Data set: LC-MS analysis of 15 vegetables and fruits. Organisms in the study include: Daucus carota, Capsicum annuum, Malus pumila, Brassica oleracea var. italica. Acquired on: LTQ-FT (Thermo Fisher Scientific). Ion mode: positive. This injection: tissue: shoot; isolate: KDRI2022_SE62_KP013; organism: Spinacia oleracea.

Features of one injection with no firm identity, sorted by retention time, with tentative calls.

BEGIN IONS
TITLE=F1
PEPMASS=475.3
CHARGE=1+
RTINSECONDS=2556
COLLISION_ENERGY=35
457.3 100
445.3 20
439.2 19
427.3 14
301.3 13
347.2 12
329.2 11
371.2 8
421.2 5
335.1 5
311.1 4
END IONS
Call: Best ion formula, uncertain: C28H43O6+. The call may need more than this one scan.

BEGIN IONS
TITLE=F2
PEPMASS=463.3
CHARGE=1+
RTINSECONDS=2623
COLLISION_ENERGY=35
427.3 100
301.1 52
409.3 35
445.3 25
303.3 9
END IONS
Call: Best ion formula, uncertain: C27H43O6+. The call may need more than this one scan.

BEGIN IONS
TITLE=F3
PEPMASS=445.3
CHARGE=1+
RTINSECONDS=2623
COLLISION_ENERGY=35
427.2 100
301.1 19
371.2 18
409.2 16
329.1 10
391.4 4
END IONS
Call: Best ion formula, uncertain: C27H41O5+. The call may need more than this one scan.

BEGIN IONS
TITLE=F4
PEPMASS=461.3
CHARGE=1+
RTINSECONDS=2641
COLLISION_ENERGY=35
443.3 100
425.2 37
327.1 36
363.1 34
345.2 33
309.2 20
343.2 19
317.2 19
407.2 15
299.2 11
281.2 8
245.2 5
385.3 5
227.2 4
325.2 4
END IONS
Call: Best ion formula, uncertain: C27H41O6+. The call may need more than this one scan.

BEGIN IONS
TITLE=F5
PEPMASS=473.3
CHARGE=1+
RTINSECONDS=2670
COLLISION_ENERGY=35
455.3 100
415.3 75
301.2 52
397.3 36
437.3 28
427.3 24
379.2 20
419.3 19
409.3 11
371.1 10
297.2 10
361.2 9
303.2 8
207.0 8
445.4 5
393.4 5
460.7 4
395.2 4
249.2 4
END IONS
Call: Best ion formula, uncertain: C28H41O6+. The call may need more than this one scan.

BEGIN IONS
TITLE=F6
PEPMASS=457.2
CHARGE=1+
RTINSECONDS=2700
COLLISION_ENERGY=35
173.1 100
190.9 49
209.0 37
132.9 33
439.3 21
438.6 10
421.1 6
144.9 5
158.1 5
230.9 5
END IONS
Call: Best ion formula, uncertain: C22H33O10+. The call may need more than this one scan.

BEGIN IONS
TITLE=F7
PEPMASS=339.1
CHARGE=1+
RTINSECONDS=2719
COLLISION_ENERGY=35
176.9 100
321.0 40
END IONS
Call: Best ion formula, uncertain: C16H19O8+. The call may need more than this one scan.

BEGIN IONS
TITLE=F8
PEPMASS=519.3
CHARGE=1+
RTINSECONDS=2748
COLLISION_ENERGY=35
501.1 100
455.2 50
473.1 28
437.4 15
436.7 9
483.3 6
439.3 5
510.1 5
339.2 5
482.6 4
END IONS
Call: Best ion formula, uncertain: C30H47O7+. The call may need more than this one scan.
